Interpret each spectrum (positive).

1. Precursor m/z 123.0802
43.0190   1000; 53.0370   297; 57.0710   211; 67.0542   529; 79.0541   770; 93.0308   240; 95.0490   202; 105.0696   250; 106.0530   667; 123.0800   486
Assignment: The ion is C8H11O+. RT = 83.7 min

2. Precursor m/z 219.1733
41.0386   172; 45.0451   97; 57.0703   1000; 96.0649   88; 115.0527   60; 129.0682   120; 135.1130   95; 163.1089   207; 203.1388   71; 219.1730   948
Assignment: Tentative composition C15H23O+. A better scan would help confirm this. (p = 0.70). RT = 83.8 min.
Annotated peaks: 219.1730 = C15H23O+ (precursor); 57.0703 = C4H9+; 41.0386 = C3H5+
Candidates for C15H22O [M+H]+, with the chance of each: 3,5-Di-tert-butylbenzaldehyde, CC(C)(C)c1cc(C=O)cc(C(C)(C)C)c1 0.15; something else 0.85

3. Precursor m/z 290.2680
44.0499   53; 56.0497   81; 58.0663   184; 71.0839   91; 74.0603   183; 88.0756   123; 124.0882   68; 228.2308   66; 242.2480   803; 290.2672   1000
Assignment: Ion C16H36NO3+, likely [M+H]+ of C16H35NO3; structure open. Likely class: Organonitrogen compounds. (p = 0.71). RT = 83.8 min.
Annotated peaks: 290.2672 = C16H36NO3+ (precursor); 242.2480 = C15H32NO+ (CH4O2 lost); 228.2308 = C14H30NO+ (C2H6O2 lost); 88.0756 = C4H10NO+; 74.0603 = C3H8NO+; 56.0497 = C3H6N+; 44.0499 = C2H6N+
Candidates for C16H35NO3 [M+H]+, with the chance of each: N,N-bis(2-hydroxyethyl)dodecan-1-amine oxide, CCCCCCCCCCCC[N+]([O-])(CCO)CCO 0.36; something else 0.64

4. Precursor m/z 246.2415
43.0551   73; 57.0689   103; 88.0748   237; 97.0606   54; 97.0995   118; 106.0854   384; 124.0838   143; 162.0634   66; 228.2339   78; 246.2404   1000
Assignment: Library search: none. No confident formula. By mass alone: 106.0854 C4H12NO2+, 88.0748 C4H10NO+, 57.0689 C4H9+, 43.0551 C3H7+. RT = 84.1 min

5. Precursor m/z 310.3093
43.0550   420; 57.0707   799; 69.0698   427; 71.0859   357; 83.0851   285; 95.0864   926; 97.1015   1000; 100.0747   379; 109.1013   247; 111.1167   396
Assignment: Likely the lipid FA 20:1 amide (C20H39NO, [M+H]+). (p = 0.74). RT = 84.2 min.
Annotated peaks: 111.1167 = C8H15+; 109.1013 = C8H13+; 100.0747 = C5H10NO+; 97.1015 = C7H13+; 83.0851 = C6H11+; 71.0859 = C5H11+; 69.0698 = C5H9+; 57.0707 = C4H9+; 43.0550 = C3H7+

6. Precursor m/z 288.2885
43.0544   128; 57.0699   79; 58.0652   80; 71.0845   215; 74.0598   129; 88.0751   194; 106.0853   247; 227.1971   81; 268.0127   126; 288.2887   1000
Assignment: The ion is C17H38NO2+. (p = 0.92). RT = 84.2 min.
Annotated peaks: 288.2887 = C17H38NO2+ (precursor); 106.0853 = C4H12NO2+; 88.0751 = C4H10NO+; 74.0598 = C3H8NO+; 71.0845 = C5H11+; 58.0652 = C3H8N+; 57.0699 = C4H9+; 43.0544 = C3H7+
Candidates for C17H34O2 [M+NH4]+, with the chance of each: FA 17:0, CCCCCCCCCCCCCCCCC(=O)O 0.30; Methyl hexadecanoate, CCCCCCCCCCCCCCCC(=O)OC 0.30; something else 0.40

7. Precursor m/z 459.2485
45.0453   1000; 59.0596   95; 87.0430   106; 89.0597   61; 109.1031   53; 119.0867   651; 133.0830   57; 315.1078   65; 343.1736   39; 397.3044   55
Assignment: Tentative composition C26H31N6O2+. This spectrum alone may not be enough to confirm it. (p = 0.64). RT = 84.3 min.
Annotated peaks: 87.0430 = C4H7O2+; 59.0596 = C2H7N2+

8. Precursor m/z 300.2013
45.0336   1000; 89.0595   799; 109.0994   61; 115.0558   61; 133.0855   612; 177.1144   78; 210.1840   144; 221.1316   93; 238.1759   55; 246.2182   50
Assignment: Likely Hexaethylene glycol, OCCOCCOCCOCCOCCOCCO (C12H26O7, [M+NH4]+). (p = 0.89). RT = 84.3 min.
Annotated peaks: 133.0855 = C6H13O3+ (piece *CCOCCOCCO); 89.0595 = C4H9O2+ (piece *CCOCCO); 45.0336 = C2H5O+
Candidates for C12H26O7 [M+NH4]+, with the chance of each: Hexaethylene glycol, OCCOCCOCCOCCOCCOCCO 0.89; something else 0.11

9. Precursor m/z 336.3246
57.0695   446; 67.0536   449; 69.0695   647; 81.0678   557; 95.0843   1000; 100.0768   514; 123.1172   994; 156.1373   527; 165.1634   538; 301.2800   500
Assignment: Tentative composition C22H42NO+. This spectrum alone may not be enough to confirm it. (p = 0.67). RT = 84.3 min.
Annotated peaks: 165.1634 = C12H21+; 156.1373 = C9H18NO+; 123.1172 = C9H15+; 95.0843 = C7H11+; 69.0695 = C5H9+; 67.0536 = C5H7+; 57.0695 = C4H9+

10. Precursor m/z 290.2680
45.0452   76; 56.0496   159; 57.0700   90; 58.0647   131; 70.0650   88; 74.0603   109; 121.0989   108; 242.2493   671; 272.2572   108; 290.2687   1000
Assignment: The ion is C16H36NO3+. A better scan would help confirm this. RT = 84.4 min

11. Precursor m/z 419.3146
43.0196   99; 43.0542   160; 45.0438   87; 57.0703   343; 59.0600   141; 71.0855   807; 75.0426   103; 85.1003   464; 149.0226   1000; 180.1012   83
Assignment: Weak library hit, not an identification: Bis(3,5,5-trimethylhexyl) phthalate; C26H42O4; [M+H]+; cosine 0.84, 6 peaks. No confident formula. By mass alone: 85.1003 C6H13+, 71.0855 C5H11+, 59.0600 C2H7N2+, 57.0703 C4H9+, 43.0542 C3H7+. RT = 84.6 min

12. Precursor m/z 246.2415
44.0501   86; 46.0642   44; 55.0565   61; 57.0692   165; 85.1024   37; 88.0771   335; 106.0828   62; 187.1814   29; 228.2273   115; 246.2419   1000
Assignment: The ion is C14H32NO2+. RT = 84.7 min

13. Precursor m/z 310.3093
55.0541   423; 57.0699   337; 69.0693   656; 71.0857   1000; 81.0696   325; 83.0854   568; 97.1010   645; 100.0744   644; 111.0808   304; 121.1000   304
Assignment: Tentatively the lipid FA 20:1 amide (C20H39NO, [M+H]+). (p = 0.57). RT = 84.8 min.
Annotated peaks: 121.1000 = C9H13+; 111.0808 = C7H11O+; 97.1010 = C7H13+; 83.0854 = C6H11+; 81.0696 = C6H9+; 71.0857 = C5H11+; 69.0693 = C5H9+; 57.0699 = C4H9+; 55.0541 = C4H7+

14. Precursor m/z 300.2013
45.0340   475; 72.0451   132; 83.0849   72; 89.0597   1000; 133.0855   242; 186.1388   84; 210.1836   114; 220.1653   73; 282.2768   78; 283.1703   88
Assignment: Likely Hexaethylene glycol, OCCOCCOCCOCCOCCOCCO (C12H26O7, [M+NH4]+). (p = 0.87). RT = 84.9 min.
Annotated peaks: 133.0855 = C6H13O3+ (piece *CCOCCOCCO); 89.0597 = C4H9O2+ (piece *CCOCCO); 83.0849 = C6H11+; 45.0340 = C2H5O+
Candidates for C12H26O7 [M+NH4]+, with the chance of each: Hexaethylene glycol, OCCOCCOCCOCCOCCOCCO 0.87; something else 0.13

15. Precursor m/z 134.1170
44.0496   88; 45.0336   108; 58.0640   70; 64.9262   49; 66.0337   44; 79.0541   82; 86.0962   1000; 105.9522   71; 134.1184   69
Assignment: Ion C6H16NO2+, likely [M+H]+ of C6H15NO2; structure open. (p = 0.90). RT = 84.9 min.
Annotated peaks: 134.1184 = C6H16NO2+ (precursor); 86.0962 = C5H12N+ (CH4O2 lost); 58.0640 = C3H8N+ (C3H8O2 lost); 45.0336 = C2H5O+ (C4H11NO lost); 44.0496 = C2H6N+ (C4H10O2 lost)

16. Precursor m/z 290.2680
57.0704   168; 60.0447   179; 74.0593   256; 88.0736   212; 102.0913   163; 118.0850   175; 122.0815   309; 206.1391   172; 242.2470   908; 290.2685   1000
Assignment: Ion C16H36NO3+, likely [M+H]+ of C16H35NO3; structure open. Likely class: Organonitrogen compounds. (p = 0.86). RT = 85.0 min.
Annotated peaks: 290.2685 = C16H36NO3+ (precursor); 242.2470 = C15H32NO+ (CH4O2 lost); 122.0815 = C4H12NO3+; 118.0850 = C5H12NO2+; 102.0913 = C5H12NO+; 74.0593 = C3H8NO+; 60.0447 = C2H6NO+; 57.0704 = C4H9+
Candidates for C16H35NO3 [M+H]+, with the chance of each: N,N-bis(2-hydroxyethyl)dodecan-1-amine oxide, CCCCCCCCCCCC[N+]([O-])(CCO)CCO 0.49; something else 0.51

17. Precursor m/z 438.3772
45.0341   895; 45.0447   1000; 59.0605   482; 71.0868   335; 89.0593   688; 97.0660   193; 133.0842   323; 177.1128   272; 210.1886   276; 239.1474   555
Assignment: Tentative composition C23H52NO6+. A better scan would help confirm this. RT = 85.1 min

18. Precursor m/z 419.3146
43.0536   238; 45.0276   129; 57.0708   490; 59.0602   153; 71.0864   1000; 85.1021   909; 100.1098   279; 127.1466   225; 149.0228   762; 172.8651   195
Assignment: Tentative composition C26H43O4+. This spectrum alone may not be enough to confirm it. RT = 85.2 min

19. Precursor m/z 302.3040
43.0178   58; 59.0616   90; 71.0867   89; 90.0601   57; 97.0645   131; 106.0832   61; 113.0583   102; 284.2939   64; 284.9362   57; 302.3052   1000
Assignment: Tentative composition C18H40NO2+. RT = 85.2 min

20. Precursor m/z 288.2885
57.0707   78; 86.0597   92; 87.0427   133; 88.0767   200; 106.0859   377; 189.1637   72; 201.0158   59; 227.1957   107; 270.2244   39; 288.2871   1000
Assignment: Tentative composition C17H38NO2+. RT = 85.4 min

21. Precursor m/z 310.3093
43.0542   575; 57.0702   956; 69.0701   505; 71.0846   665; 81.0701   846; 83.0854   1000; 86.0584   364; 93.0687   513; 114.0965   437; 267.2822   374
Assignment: Tentative composition C20H40NO+. (p = 0.85). RT = 85.4 min.
Annotated peaks: 83.0854 = C6H11+; 81.0701 = C6H9+; 71.0846 = C5H11+; 69.0701 = C5H9+; 57.0702 = C4H9+; 43.0542 = C3H7+

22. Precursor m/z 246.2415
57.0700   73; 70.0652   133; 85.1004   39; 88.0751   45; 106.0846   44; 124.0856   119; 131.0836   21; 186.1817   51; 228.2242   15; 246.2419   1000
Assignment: The ion is C14H32NO2+. A better scan would help confirm this. (p = 0.95). RT = 85.4 min.
Annotated peaks: 246.2419 = C14H32NO2+ (precursor); 88.0751 = C4H10NO+; 85.1004 = C6H13+; 70.0652 = C4H8N+; 57.0700 = C4H9+
Candidates, with the chance of each: Myristic acid, CCCCCCCCCCCCCC(=O)O as [M+NH4]+ 0.27; 2-[decyl(2-hydroxyethyl)amino]ethanol, CCCCCCCCCCN(CCO)CCO as [M+H]+ 0.25; something else 0.48

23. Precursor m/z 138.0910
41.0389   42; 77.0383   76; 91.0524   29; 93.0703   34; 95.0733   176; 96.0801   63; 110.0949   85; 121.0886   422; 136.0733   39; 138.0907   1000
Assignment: Ion C8H12NO+, likely [M+H]+ of C8H11NO; structure open. (p = 0.73). RT = 85.5 min.
Annotated peaks: 138.0907 = C8H12NO+ (precursor); 121.0886 = C8H11N+•; 96.0801 = C6H10N+ (C2H2O lost); 93.0703 = C7H9+ (CH3NO lost); 77.0383 = C6H5+ (C2H7NO lost); 41.0389 = C3H5+ (C5H7NO lost)
Candidates, with the chance of each: 2,4,6-Trimethylpyridine 1-oxide, Cc1cc(C)[n+]([O-])c(C)c1 as [M+H]+ 0.25; 1-hydroxy-2,4,5-trimethylpyridin-1-ium, Cc1cc(C)[n+](O)cc1C as [M]+ 0.13; 1-hydroxy-2,3,6-trimethylpyridin-1-ium, Cc1ccc(C)[n+](O)c1C as [M]+ 0.09; 1-hydroxy-2,3,4-trimethylpyridin-1-ium, Cc1cc[n+](O)c(C)c1C as [M]+ 0.07; 2,3,5-trimethyl-1-oxidopyridin-1-ium, Cc1cc(C)c(C)[n+]([O-])c1 as [M+H]+ 0.04; something else 0.42

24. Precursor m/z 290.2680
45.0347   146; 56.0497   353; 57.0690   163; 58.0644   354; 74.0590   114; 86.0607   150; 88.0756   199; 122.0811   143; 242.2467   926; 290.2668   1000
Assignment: Ion C16H36NO3+, likely [M+H]+ of C16H35NO3; structure open. Likely class: Organonitrogen compounds. (p = 0.86). RT = 85.6 min.
Annotated peaks: 290.2668 = C16H36NO3+ (precursor); 242.2467 = C15H32NO+ (CH4O2 lost); 122.0811 = C4H12NO3+; 88.0756 = C4H10NO+; 86.0607 = C4H8NO+; 74.0590 = C3H8NO+; 58.0644 = C3H8N+; 57.0690 = C4H9+; 56.0497 = C3H6N+
Candidates for C16H35NO3 [M+H]+, with the chance of each: N,N-bis(2-hydroxyethyl)dodecan-1-amine oxide, CCCCCCCCCCCC[N+]([O-])(CCO)CCO 0.49; something else 0.51

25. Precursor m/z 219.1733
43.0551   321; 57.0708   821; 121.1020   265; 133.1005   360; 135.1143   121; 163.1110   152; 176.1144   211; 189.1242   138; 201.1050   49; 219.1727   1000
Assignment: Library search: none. Tentative formulas, best first: C15H23O+, score 0.78. If C15H23O+: assigned ions: 163.1110 C11H15O+, 133.1005 C10H13+, 121.1020 C9H13+, 57.0708 C4H9+, 43.0551 C3H7+. Losses from the precursor: C4H8 to 163.1110. RT = 85.6 min

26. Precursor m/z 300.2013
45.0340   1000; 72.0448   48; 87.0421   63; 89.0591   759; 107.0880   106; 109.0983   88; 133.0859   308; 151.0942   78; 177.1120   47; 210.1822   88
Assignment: Likely Hexaethylene glycol, OCCOCCOCCOCCOCCOCCO (C12H26O7, [M+NH4]+). (p = 0.89). RT = 85.7 min.
Annotated peaks: 133.0859 = C6H13O3+ (piece *CCOCCOCCO); 89.0591 = C4H9O2+ (piece *CCOCCO); 45.0340 = C2H5O+
Candidates for C12H26O7 [M+NH4]+, with the chance of each: Hexaethylene glycol, OCCOCCOCCOCCOCCOCCO 0.89; something else 0.11

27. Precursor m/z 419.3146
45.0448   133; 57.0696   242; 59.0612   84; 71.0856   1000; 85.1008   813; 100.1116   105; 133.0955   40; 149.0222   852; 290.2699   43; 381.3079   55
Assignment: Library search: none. No confident formula. By mass alone: 100.1116 C6H14N+, 85.1008 C6H13+, 71.0856 C5H11+, 59.0612 C2H7N2+, 57.0696 C4H9+. RT = 85.8 min

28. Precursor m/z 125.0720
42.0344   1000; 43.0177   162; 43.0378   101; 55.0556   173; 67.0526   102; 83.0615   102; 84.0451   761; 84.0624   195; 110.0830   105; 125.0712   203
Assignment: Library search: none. No confident formula. Losses from the precursor: C2H2O to 83.0615. By mass alone: 84.0451 C4H6NO+, 43.0177 C2H3O+, 42.0344 C2H4N+. RT = 85.8 min

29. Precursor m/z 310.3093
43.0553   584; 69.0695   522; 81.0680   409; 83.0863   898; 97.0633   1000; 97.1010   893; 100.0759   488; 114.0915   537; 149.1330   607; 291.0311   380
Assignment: The ion is C20H40NO+. RT = 86.0 min

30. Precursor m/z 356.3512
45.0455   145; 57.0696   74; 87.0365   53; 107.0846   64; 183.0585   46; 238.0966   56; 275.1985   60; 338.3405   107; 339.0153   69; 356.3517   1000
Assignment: Tentative composition C22H46NO2+. RT = 86.1 min

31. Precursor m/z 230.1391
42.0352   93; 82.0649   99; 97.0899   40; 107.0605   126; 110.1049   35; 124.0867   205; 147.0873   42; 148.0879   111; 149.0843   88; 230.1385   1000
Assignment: Tentative composition C12H16N5+. This spectrum alone may not be enough to confirm it. (p = 0.79). RT = 86.2 min.
Annotated peaks: 230.1385 = C12H16N5+ (precursor); 124.0867 = C6H10N3+; 107.0605 = C6H7N2+; 82.0649 = C5H8N+

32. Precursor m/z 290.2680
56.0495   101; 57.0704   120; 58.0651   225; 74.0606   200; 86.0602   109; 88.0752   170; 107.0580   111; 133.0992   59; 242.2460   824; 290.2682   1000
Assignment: [M+H]+ of C16H35NO3; a weak lead is N,N-bis(2-hydroxyethyl)dodecan-1-amine oxide, CCCCCCCCCCCC[N+]([O-])(CCO)CCO or something close to it. Likely class: Organonitrogen compounds. (p = 0.51). RT = 86.2 min.
Annotated peaks: 290.2682 = C16H36NO3+ (precursor); 242.2460 = C15H32NO+ (CH4O2 lost); 88.0752 = C4H10NO+; 86.0602 = C4H8NO+; 74.0606 = C3H8NO+; 58.0651 = C3H8N+; 57.0704 = C4H9+; 56.0495 = C3H6N+
Candidates for C16H35NO3 [M+H]+, with the chance of each: N,N-bis(2-hydroxyethyl)dodecan-1-amine oxide, CCCCCCCCCCCC[N+]([O-])(CCO)CCO 0.38; something else 0.62

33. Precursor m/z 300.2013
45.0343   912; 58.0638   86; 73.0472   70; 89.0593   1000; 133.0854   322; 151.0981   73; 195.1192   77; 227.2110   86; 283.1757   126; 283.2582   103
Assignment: Likely Hexaethylene glycol, OCCOCCOCCOCCOCCOCCO (C12H26O7, [M+NH4]+). (p = 0.89). RT = 86.3 min.
Annotated peaks: 283.1757 = C12H27O7+ (NH3 lost); 133.0854 = C6H13O3+ (piece *CCOCCOCCO); 89.0593 = C4H9O2+ (piece *CCOCCO); 45.0343 = C2H5O+
Candidates for C12H26O7 [M+NH4]+, with the chance of each: Hexaethylene glycol, OCCOCCOCCOCCOCCOCCO 0.89; something else 0.11

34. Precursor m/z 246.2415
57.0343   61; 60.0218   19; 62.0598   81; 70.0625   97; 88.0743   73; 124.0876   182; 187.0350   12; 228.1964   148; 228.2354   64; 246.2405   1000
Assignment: Tentative composition C14H32NO2+. RT = 86.3 min

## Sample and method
Source: Homo sapiens
MS platform: 6545 Q-TOF LC/MS
Study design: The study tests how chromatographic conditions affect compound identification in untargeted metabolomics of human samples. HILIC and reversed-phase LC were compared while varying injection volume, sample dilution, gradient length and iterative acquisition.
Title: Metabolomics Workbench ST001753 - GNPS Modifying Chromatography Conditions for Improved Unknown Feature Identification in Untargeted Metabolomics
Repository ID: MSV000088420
